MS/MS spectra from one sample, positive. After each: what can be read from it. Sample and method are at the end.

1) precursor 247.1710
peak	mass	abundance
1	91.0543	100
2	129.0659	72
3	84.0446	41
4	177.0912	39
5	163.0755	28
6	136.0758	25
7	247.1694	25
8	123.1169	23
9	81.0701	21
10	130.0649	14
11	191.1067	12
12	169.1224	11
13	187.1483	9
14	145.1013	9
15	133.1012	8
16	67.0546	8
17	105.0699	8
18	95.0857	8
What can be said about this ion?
Ion formula probably C16H23O2+. Confidence 0.50. It comes off at 3.5 min.
Fragment ions: m/z 247.1694 C16H23O2+ (precursor); m/z 191.1067 C12H15O2+ (C4H8 lost); m/z 187.1483 C14H19+ (C2H4O2 lost); m/z 177.0912 C11H13O2+ (C5H10 lost); m/z 169.1224 C10H17O2+ (C6H6 lost); m/z 163.0755 C10H11O2+ (C6H12 lost); m/z 145.1013 C11H13+ (C5H10O2 lost); m/z 133.1012 C10H13+ (C6H10O2 lost); m/z 123.1169 C9H15+ (C7H8O2 lost); m/z 105.0699 C8H9+ (C8H14O2 lost); m/z 95.0857 C7H11+ (C9H12O2 lost); m/z 91.0543 C7H7+ (C9H16O2 lost); m/z 81.0701 C6H9+ (C10H14O2 lost); m/z 67.0546 C5H7+ (C11H16O2 lost)

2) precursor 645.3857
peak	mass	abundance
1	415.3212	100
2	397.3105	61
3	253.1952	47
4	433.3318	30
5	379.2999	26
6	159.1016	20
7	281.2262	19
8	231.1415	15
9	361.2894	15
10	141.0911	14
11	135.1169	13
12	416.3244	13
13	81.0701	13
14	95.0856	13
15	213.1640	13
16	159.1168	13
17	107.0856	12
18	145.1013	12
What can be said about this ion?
Ion formula probably C33H57O12+. Confidence 0.59. It comes off at 3.5 min.
Fragment ions: m/z 433.3318 C27H45O4+; m/z 415.3212 C27H43O3+; m/z 281.2262 C21H29+; m/z 253.1952 C19H25+; m/z 213.1640 C16H21+; m/z 159.1168 C12H15+; m/z 159.1016 C8H15O3+; m/z 145.1013 C11H13+; m/z 141.0911 C8H13O2+; m/z 135.1169 C10H15+; m/z 107.0856 C8H11+; m/z 95.0856 C7H11+; m/z 81.0701 C6H9+

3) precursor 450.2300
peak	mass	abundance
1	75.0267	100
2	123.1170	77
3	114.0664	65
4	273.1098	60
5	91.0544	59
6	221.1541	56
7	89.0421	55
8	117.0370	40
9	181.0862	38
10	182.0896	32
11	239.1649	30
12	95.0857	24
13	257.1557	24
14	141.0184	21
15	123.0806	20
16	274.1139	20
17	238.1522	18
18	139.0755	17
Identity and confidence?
Fragments with one fitting formula: 123.1170 C9H15+, 123.0806 C8H11O+, 114.0664 C4H8N3O+, 95.0857 C7H11+, 91.0544 C7H7+. No confident formula. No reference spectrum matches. It comes off at 3.4 min.

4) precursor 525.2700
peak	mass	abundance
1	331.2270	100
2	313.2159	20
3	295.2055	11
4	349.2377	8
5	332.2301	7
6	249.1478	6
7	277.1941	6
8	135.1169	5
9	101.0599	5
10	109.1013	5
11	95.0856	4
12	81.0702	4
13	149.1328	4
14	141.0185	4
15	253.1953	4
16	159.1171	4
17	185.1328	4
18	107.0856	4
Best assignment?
C27H41O10+; most likely C27H40O10 as [M+H]+. No structure assigned. Confidence 0.76. It comes off at 3.4 min.
Chance of each structure: CC12CC(=O)C3C(CCC4CC(OC5OC(C(=O)O)C(O)C(O)C5O)CCC43C)C1CCC2C(=O)CO as [M+H]+ 0.25; CC12CC(=O)C3C(CCC4CC(O)CCC43C)C1CCC2C(=O)COC1OC(C(=O)O)C(O)C(O)C1O as [M+H]+ 0.09; Cortolone-3-glucuronide, CC12CC(OC3OC(C(=O)O)C(O)C(O)C3O)CCC1CCC1C2C(=O)CC2(C)C1CCC2(O)C(O)CO as [M+H-H2O]+ 0.05; not listed 0.61
Fragment ions: m/z 349.2377 C21H33O4+ (C6H8O6 lost); m/z 331.2270 C21H31O3+ (C6H10O7 lost); m/z 313.2159 C21H29O2+; m/z 295.2055 C21H27O+; m/z 277.1941 C21H25+; m/z 253.1953 C19H25+; m/z 249.1478 C15H21O3+; m/z 149.1328 C11H17+; m/z 141.0185 C6H5O4+; m/z 135.1169 C10H15+; m/z 109.1013 C8H13+; m/z 101.0599 C5H9O2+; m/z 95.0856 C7H11+; m/z 81.0702 C6H9+

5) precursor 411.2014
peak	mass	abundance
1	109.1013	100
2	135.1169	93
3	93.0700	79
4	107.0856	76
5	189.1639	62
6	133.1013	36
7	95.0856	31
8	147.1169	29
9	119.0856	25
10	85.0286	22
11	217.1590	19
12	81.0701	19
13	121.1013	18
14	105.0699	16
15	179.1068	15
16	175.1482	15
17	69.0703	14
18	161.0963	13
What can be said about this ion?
Ion formula probably C21H31O8+. Confidence 0.81. It comes off at 3.5 min.
Fragment ions: m/z 217.1590 C15H21O+ (C6H10O7 lost); m/z 189.1639 C14H21+; m/z 179.1068 C11H15O2+; m/z 175.1482 C13H19+; m/z 161.0963 C11H13O+; m/z 147.1169 C11H15+; m/z 135.1169 C10H15+; m/z 133.1013 C10H13+; m/z 121.1013 C9H13+; m/z 119.0856 C9H11+; m/z 109.1013 C8H13+; m/z 107.0856 C8H11+; m/z 105.0699 C8H9+; m/z 95.0856 C7H11+; m/z 93.0700 C7H9+; m/z 85.0286 C4H5O2+; m/z 81.0701 C6H9+; m/z 69.0703 C5H9+

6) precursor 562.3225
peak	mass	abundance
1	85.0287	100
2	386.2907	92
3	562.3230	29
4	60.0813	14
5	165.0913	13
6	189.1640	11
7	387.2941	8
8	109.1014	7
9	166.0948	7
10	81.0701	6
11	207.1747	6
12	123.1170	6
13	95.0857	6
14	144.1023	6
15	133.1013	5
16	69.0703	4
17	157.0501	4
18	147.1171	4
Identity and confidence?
C27H48NO11+; most likely C27H47NO11 as [M+H]+. No structure assigned. Confidence 0.81. It comes off at 3.5 min.
Fragment ions: m/z 562.3230 C27H48NO11+ (precursor); m/z 386.2907 C21H40NO5+ (C6H8O6 lost); m/z 207.1747 C14H23O+; m/z 189.1640 C14H21+; m/z 165.0913 C10H13O2+; m/z 144.1023 C7H14NO2+; m/z 133.1013 C10H13+; m/z 123.1170 C9H15+; m/z 109.1014 C8H13+; m/z 95.0857 C7H11+; m/z 85.0287 C4H5O2+; m/z 81.0701 C6H9+; m/z 69.0703 C5H9+; m/z 60.0813 C3H10N+

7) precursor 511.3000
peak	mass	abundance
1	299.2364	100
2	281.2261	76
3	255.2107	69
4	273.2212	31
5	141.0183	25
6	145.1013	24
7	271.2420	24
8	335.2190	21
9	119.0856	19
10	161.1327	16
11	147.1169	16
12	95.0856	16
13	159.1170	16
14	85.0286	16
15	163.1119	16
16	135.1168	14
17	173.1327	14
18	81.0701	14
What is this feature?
Fragments with one fitting formula: 173.1327 C13H17+, 163.1119 C11H15O+, 161.1327 C12H17+, 159.1170 C12H15+, 147.1169 C11H15+, 145.1013 C11H13+, 135.1168 C10H15+, 119.0856 C9H11+, 95.0856 C7H11+, 85.0286 C4H5O2+, 81.0701 C6H9+. Formula candidates: C26H43N2O8+, score 0.08. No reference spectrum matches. It comes off at 3.6 min.

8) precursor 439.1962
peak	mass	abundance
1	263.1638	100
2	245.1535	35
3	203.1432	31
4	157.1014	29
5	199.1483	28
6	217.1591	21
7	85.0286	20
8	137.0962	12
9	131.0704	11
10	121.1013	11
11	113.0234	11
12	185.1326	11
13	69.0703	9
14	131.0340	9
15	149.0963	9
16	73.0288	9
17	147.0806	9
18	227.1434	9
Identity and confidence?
C20H32NaO9+; most likely C20H32O9 as [M+Na]+. No structure assigned. This scan alone may not settle the call. Confidence 0.75. It comes off at 3.6 min.
Fragment ions: m/z 263.1638 C16H23O3+ (C4H9NaO6 lost); m/z 245.1535 C16H21O2+ (C4H11NaO7 lost); m/z 227.1434 C16H19O+; m/z 217.1591 C15H21O+; m/z 203.1432 C14H19O+; m/z 199.1483 C15H19+; m/z 185.1326 C14H17+; m/z 157.1014 C12H13+; m/z 149.0963 C10H13O+; m/z 147.0806 C10H11O+; m/z 137.0962 C9H13O+; m/z 131.0704 C6H11O3+; m/z 131.0340 C5H7O4+; m/z 121.1013 C9H13+; m/z 113.0234 C5H5O3+; m/z 85.0286 C4H5O2+; m/z 73.0288 C3H5O2+; m/z 69.0703 C5H9+

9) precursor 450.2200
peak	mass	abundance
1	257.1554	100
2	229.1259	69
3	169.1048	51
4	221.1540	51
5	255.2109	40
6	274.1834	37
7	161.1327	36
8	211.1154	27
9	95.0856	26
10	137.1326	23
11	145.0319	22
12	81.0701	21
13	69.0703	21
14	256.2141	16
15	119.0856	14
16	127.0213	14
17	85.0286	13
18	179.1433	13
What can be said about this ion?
Fragments with one fitting formula: 161.1327 C12H17+, 137.1326 C10H17+, 119.0856 C9H11+, 95.0856 C7H11+, 85.0286 C4H5O2+, 81.0701 C6H9+, 69.0703 C5H9+. No confident formula. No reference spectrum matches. It comes off at 3.6 min.

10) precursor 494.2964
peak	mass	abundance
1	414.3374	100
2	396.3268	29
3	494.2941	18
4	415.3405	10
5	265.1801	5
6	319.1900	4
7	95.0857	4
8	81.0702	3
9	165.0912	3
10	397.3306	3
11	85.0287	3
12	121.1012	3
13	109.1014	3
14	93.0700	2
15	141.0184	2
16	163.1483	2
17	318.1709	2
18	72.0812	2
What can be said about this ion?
C27H44NO5S+; most likely C27H43NO5S as [M+H]+. No structure assigned. Confidence 0.77. It comes off at 3.4 min.
Fragment ions: m/z 494.2941 C27H44NO5S+ (precursor); m/z 414.3374 C27H44NO2+ (SO3 lost); m/z 396.3268 C27H42NO+ (H2O4S lost); m/z 319.1900 C19H27O4+ (C8H17NOS lost); m/z 265.1801 C16H25O3+; m/z 95.0857 C7H11+

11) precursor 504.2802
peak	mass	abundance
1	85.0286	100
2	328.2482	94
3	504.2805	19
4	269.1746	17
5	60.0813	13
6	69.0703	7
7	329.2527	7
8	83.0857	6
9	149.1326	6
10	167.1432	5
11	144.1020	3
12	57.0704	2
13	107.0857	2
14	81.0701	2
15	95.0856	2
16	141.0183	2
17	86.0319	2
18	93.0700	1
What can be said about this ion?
Ion formula probably C24H42NO10+. This scan alone may not settle the call. Confidence 0.78. It comes off at 3.6 min.
Fragment ions: m/z 504.2805 C24H42NO10+ (precursor); m/z 328.2482 C18H34NO4+ (C6H8O6 lost); m/z 269.1746 C15H25O4+; m/z 167.1432 C11H19O+; m/z 149.1326 C11H17+; m/z 85.0286 C4H5O2+; m/z 83.0857 C6H11+; m/z 69.0703 C5H9+; m/z 60.0813 C3H10N+

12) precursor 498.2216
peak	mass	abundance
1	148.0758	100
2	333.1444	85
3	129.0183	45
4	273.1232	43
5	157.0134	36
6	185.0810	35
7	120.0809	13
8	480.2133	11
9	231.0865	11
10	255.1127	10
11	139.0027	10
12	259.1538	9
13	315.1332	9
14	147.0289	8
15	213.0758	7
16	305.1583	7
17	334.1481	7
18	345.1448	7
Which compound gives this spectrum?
Ion formula probably C26H32N3O7+. This scan alone may not settle the call. Confidence 0.68. It comes off at 3.6 min.
Fragment ions: m/z 480.2133 C26H30N3O6+ (H2O lost); m/z 345.1448 C18H21N2O5+ (C8H11NO2 lost); m/z 333.1444 C17H21N2O5+ (C9H11NO2 lost); m/z 315.1332 C17H19N2O4+ (C9H13NO3 lost); m/z 273.1232 C15H17N2O3+; m/z 259.1538 C13H23O5+; m/z 255.1127 C15H15N2O2+; m/z 231.0865 C10H15O6+; m/z 213.0758 C10H13O5+; m/z 185.0810 C9H13O4+; m/z 157.0134 C6H5O5+; m/z 148.0758 C9H10NO+; m/z 147.0289 C5H7O5+; m/z 129.0183 C5H5O4+; m/z 120.0809 C8H10N+

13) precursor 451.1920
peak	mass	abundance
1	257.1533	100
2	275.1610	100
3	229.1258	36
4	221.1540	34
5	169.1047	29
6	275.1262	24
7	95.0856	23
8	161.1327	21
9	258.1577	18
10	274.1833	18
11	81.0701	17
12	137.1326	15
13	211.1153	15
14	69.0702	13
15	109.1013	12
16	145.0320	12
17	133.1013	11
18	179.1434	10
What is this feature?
C21H32NaO9+; most likely C21H32O9 as [M+Na]+. No structure assigned. This scan alone may not settle the call. Confidence 0.77. It comes off at 3.6 min.
Fragment ions: m/z 275.1610 C15H24NaO3+ (C6H8O6 lost); m/z 275.1262 C14H20NaO4+ (C7H12O5 lost); m/z 257.1533 C17H21O2+ (C4H11NaO7 lost); m/z 221.1540 C14H21O2+; m/z 179.1434 C12H19O+; m/z 161.1327 C12H17+; m/z 137.1326 C10H17+; m/z 133.1013 C10H13+; m/z 109.1013 C8H13+; m/z 95.0856 C7H11+; m/z 81.0701 C6H9+; m/z 69.0702 C5H9+

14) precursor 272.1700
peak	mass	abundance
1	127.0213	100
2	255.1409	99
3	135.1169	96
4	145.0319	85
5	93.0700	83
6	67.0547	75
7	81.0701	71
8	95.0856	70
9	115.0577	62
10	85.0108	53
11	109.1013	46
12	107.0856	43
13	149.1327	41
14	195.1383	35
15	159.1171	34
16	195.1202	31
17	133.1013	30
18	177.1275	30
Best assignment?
Fragments with one fitting formula: 149.1327 C11H17+, 81.0701 C6H9+, 67.0547 C5H7+. No confident formula. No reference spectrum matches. It comes off at 3.6 min.

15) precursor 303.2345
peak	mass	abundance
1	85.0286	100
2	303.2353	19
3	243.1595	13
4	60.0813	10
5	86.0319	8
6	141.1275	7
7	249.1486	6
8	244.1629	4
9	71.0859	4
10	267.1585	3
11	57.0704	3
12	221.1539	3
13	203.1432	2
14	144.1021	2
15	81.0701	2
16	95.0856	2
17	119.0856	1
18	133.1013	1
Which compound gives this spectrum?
Fragments with one fitting formula: 141.1275 C9H17O+, 85.0286 C4H5O2+, 60.0813 C3H10N+. No confident formula. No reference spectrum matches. It comes off at 3.4 min.

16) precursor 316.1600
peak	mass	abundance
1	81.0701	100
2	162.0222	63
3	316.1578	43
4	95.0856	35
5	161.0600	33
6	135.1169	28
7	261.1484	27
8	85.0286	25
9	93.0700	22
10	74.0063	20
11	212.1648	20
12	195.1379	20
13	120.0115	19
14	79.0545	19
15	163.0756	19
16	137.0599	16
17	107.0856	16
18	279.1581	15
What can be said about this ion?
Ion formula probably C15H26NO4S+. Confidence 0.83. It comes off at 3.5 min.
Fragment ions: m/z 316.1578 C15H26NO4S+ (precursor); m/z 212.1648 C12H22NO2+ (C3H4O2S lost); m/z 195.1379 C12H19O2+ (C3H7NO2S lost); m/z 163.0756 C10H11O2+ (C5H15NO2S lost); m/z 162.0222 C5H8NO3S+ (C10H18O lost); m/z 161.0600 C10H9O2+ (C5H17NO2S lost); m/z 137.0599 C8H9O2+ (C7H17NO2S lost); m/z 135.1169 C10H15+ (C5H11NO4S lost); m/z 120.0115 C3H6NO2S+ (C12H20O2 lost); m/z 107.0856 C8H11+; m/z 95.0856 C7H11+; m/z 93.0700 C7H9+; m/z 85.0286 C4H5O2+; m/z 81.0701 C6H9+; m/z 79.0545 C6H7+; m/z 74.0063 C2H4NS+

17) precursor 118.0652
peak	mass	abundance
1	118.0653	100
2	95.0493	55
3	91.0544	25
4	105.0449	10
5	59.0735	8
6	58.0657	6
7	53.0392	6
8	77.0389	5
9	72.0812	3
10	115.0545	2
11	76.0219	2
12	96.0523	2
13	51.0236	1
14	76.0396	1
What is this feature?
The ion is C8H8N+. It comes off at 3.4 min.

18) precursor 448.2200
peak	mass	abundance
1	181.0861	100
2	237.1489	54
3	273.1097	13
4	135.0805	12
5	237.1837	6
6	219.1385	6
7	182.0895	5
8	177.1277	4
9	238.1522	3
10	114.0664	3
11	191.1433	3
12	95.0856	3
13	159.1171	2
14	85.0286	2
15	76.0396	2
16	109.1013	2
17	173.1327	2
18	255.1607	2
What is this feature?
Ion formula probably C20H34NO10+. Confidence 0.54. It comes off at 3.4 min.
Fragment ions: m/z 237.1489 C14H21O3+; m/z 219.1385 C14H19O2+; m/z 181.0861 C10H13O3+; m/z 135.0805 C9H11O+

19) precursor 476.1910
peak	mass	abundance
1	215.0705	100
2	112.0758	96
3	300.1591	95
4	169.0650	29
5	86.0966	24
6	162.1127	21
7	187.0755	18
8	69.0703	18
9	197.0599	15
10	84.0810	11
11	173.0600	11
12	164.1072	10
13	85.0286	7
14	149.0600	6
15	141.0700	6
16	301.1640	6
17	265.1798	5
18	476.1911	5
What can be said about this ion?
C24H30NO9+; most likely C24H29NO9 as [M+H]+. No structure assigned. Confidence 0.84. It comes off at 3.4 min.
Fragment ions: m/z 476.1911 C24H30NO9+ (precursor); m/z 300.1591 C18H22NO3+ (C6H8O6 lost); m/z 265.1798 C16H25O3+; m/z 215.0705 C13H11O3+; m/z 197.0599 C13H9O2+; m/z 187.0755 C12H11O2+; m/z 173.0600 C11H9O2+; m/z 169.0650 C12H9O+; m/z 164.1072 C10H14NO+; m/z 162.1127 C7H16NO3+; m/z 149.0600 C9H9O2+; m/z 141.0700 C11H9+; m/z 112.0758 C6H10NO+; m/z 86.0966 C5H12N+; m/z 85.0286 C4H5O2+; m/z 84.0810 C5H10N+; m/z 69.0703 C5H9+

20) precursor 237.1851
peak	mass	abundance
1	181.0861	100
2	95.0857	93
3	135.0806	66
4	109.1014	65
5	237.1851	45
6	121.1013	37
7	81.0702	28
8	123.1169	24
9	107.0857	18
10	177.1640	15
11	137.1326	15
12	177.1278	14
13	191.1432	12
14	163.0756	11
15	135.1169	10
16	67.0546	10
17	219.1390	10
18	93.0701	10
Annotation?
C15H25O2+; most likely C15H24O2 as [M+H]+. No structure assigned. Confidence 0.72. It comes off at 3.4 min.
Chance of each structure for C15H24O2 [M+H]+: farnesoic acid, CC(C)=CCCC(C)=CCCC(C)=CC(=O)O 0.08; Sanghuanglin, C=C1CCCC(C)(C)C1CCC(C)=CC(=O)O 0.05; not listed 0.87
Fragment ions: m/z 237.1851 C15H25O2+ (precursor); m/z 191.1432 C13H19O+ (C2H6O lost); m/z 177.1640 C13H21+ (C2H4O2 lost); m/z 177.1278 C12H17O+ (C3H8O lost); m/z 137.1326 C10H17+ (C5H8O2 lost); m/z 135.1169 C10H15+ (C5H10O2 lost); m/z 135.0806 C9H11O+ (C6H14O lost); m/z 123.1169 C9H15+ (C6H10O2 lost); m/z 121.1013 C9H13+ (C6H12O2 lost); m/z 109.1014 C8H13+ (C7H12O2 lost); m/z 107.0857 C8H11+ (C7H14O2 lost); m/z 95.0857 C7H11+ (C8H14O2 lost); m/z 93.0701 C7H9+ (C8H16O2 lost); m/z 81.0702 C6H9+ (C9H16O2 lost); m/z 67.0546 C5H7+ (C10H18O2 lost)

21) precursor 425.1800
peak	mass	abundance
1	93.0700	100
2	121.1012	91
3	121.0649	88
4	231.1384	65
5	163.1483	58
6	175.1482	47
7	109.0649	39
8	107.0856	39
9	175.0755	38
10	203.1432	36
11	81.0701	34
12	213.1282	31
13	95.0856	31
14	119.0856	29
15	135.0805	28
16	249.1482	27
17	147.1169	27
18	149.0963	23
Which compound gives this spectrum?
Precursor loses C6H8O6 to 249.1482. Fragments with one fitting formula: 163.1483 C12H19+, 149.0963 C10H13O+, 147.1169 C11H15+, 135.0805 C9H11O+, 121.1012 C9H13+, 121.0649 C8H9O+, 119.0856 C9H11+, 109.0649 C7H9O+, 107.0856 C8H11+, 95.0856 C7H11+, 93.0700 C7H9+, 81.0701 C6H9+. No confident formula. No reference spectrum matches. It comes off at 3.6 min.

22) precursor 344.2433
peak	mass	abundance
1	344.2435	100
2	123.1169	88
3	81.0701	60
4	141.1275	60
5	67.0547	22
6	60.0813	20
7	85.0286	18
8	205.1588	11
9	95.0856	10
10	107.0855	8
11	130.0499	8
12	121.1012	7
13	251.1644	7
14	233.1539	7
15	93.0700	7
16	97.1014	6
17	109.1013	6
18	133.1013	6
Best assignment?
C18H34NO5+; most likely C18H33NO5 as [M+H]+. No structure assigned. Confidence 0.75. It comes off at 3.5 min.
Fragment ions: m/z 344.2435 C18H34NO5+ (precursor); m/z 251.1644 C15H23O3+ (C3H11NO2 lost); m/z 233.1539 C15H21O2+ (C3H13NO3 lost); m/z 141.1275 C9H17O+; m/z 133.1013 C10H13+; m/z 130.0499 C5H8NO3+; m/z 123.1169 C9H15+; m/z 121.1012 C9H13+; m/z 109.1013 C8H13+; m/z 107.0855 C8H11+; m/z 97.1014 C7H13+; m/z 95.0856 C7H11+; m/z 93.0700 C7H9+; m/z 85.0286 C4H5O2+; m/z 81.0701 C6H9+; m/z 67.0547 C5H7+; m/z 60.0813 C3H10N+

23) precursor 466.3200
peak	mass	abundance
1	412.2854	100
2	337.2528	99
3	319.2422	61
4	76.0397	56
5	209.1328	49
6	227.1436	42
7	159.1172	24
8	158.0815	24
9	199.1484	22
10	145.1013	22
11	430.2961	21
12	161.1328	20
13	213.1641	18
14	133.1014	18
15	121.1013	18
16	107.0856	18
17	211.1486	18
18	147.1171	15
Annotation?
Fragments with one fitting formula: 161.1328 C12H17+, 159.1172 C12H15+, 158.0815 C7H12NO3+, 147.1171 C11H15+, 145.1013 C11H13+, 133.1014 C10H13+, 121.1013 C9H13+, 107.0856 C8H11+, 76.0397 C2H6NO2+. No confident formula. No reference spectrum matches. It comes off at 3.5 min.

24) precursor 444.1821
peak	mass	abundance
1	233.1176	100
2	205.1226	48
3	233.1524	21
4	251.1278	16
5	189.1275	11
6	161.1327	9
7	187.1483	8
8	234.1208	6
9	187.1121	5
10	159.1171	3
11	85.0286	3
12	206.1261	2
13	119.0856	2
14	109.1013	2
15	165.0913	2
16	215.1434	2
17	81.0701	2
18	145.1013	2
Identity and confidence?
Formula candidates: C15H30N3O12+, score 0.55. Under C15H30N3O12+: assigned ions: 251.1278 C14H19O4+, 233.1176 C14H17O3+, 205.1226 C13H17O2+, 189.1275 C13H17O+, 187.1483 C14H19+, 187.1121 C13H15O+, 161.1327 C12H17+. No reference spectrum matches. It comes off at 3.4 min.

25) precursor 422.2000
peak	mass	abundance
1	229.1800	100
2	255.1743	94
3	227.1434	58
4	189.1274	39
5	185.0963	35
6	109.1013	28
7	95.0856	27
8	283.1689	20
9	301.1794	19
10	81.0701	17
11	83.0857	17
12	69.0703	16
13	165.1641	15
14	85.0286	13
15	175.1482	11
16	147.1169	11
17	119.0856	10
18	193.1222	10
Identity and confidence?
Ion formula probably C22H32NO5S+. Confidence 0.72. It comes off at 3.6 min.
Fragment ions: m/z 301.1794 C19H25O3+ (C3H7NO2S lost); m/z 283.1689 C19H23O2+ (C3H9NO3S lost); m/z 255.1743 C18H23O+ (C4H9NO4S lost); m/z 229.1800 C13H25O3+ (C9H7NO2S lost); m/z 227.1434 C16H19O+ (C6H13NO4S lost); m/z 193.1222 C12H17O2+; m/z 189.1274 C13H17O+; m/z 185.0963 C13H13O+; m/z 175.1482 C13H19+; m/z 165.1641 C12H21+; m/z 147.1169 C11H15+; m/z 119.0856 C9H11+; m/z 109.1013 C8H13+; m/z 95.0856 C7H11+; m/z 85.0286 C4H5O2+; m/z 83.0857 C6H11+; m/z 81.0701 C6H9+; m/z 69.0703 C5H9+

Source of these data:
Organism: Homo sapiens
Instrument: Q Exactive
This injection: clinical group: healthy; extract: methanol; method: C18 positive ESI, Q Exactive; material: urine
Title: Amerindians UrbanizationGradient
Tags: feces, urine, skin, urban
